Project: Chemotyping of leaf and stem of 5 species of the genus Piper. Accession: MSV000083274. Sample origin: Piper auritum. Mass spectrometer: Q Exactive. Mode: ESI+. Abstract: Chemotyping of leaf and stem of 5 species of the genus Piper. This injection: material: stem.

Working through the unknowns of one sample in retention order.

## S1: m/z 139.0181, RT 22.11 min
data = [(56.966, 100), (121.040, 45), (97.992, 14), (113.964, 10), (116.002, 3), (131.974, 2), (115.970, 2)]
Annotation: Likely calcium adduct ion: CaC4H7N2O+. (p = 0.92)

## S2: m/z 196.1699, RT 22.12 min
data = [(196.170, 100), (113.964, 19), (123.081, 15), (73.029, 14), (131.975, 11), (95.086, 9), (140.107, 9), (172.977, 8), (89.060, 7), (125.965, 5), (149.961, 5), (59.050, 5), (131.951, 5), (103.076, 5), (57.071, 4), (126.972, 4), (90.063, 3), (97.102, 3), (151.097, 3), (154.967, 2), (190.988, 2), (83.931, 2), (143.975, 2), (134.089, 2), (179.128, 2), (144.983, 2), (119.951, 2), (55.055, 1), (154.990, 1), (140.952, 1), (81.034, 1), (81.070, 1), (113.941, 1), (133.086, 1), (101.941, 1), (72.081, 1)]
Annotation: Composition C12H22NO+; not identified further.

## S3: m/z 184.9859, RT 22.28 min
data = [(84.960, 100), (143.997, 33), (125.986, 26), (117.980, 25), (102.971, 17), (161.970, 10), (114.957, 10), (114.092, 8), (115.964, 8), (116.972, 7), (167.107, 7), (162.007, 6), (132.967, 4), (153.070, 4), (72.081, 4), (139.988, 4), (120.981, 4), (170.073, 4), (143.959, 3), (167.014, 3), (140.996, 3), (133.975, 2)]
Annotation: Reads as inorganic or metal-containing ion. (p = 0.80)

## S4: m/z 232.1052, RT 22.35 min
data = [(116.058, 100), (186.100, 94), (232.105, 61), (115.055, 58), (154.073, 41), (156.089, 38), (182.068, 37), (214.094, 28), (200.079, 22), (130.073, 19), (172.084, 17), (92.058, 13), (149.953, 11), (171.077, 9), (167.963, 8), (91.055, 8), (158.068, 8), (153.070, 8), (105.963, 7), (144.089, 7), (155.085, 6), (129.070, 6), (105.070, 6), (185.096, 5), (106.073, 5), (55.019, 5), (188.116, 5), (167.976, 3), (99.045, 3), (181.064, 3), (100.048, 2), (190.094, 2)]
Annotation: Composition C14H15O3+; not identified further. The selected precursor is its M+1 isotope peak.

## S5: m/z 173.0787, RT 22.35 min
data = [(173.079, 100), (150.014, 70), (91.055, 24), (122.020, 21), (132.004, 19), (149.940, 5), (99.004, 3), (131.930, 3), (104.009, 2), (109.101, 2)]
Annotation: Composition C6H14NaO4+; not identified further. Another ion of the same compound would help confirm this. Much of the strong signal is not assigned to this ion.

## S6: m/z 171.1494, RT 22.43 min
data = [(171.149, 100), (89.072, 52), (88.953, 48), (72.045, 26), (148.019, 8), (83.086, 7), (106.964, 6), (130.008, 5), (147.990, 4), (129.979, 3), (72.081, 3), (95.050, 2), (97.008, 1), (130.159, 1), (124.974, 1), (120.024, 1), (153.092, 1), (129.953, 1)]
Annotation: [M+H]+ of C9H18N2O; best candidate, uncertain: 3-Cyclohexyl-1,1-dimethylurea, CN(C)C(=O)NC1CCCCC1. (p = 0.52).
Structure candidates for C9H18N2O [M+H]+, most likely first: 3-Cyclohexyl-1,1-dimethylurea, CN(C)C(=O)NC1CCCCC1, p=0.52 | none of these, p=0.48
Peak assignments: 171.149 = C9H19N2O+ (precursor) | 89.072 = C3H9N2O+ (loss of C6H10) | 83.086 = C6H11+ (loss of C3H8N2O) | 72.081 = C4H10N+ (loss of C5H9NO) | 72.045 = C3H6NO+ (loss of C6H13N)

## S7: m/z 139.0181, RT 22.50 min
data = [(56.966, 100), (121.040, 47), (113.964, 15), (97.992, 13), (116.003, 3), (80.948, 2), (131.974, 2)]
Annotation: Likely calcium adduct ion: CaC4H7N2O+. (p = 0.92)

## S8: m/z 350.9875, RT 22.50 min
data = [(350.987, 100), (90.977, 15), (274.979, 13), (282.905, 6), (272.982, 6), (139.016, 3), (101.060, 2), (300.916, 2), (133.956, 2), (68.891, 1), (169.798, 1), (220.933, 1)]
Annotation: Tentative composition C9H18Cl3NaO4P+. The selected precursor is its M+2 isotope peak.
